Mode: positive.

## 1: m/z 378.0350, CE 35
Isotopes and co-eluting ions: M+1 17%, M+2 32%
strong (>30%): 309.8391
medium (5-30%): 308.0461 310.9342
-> Reads as inorganic or metal-containing ion. This scan alone may not settle the call. Retention 32.9 min.

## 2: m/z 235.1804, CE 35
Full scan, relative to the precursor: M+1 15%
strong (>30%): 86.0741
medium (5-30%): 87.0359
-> Tentative composition C14H23N2O+. Retention 32.9 min.

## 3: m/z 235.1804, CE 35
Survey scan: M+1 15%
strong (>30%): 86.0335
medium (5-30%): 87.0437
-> Tentative composition C14H23N2O+. Much of the strong signal is not assigned to this ion. Retention 32.9 min.

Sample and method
Listed for the study as a whole: Jatropha curcas, blank sample
Mass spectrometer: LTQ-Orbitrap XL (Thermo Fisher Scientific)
Run details: organism: Jatropha curcas; isolate: KDRI2022_SE15_JC0003; dev stage: stage 3; tissue: fruit
Data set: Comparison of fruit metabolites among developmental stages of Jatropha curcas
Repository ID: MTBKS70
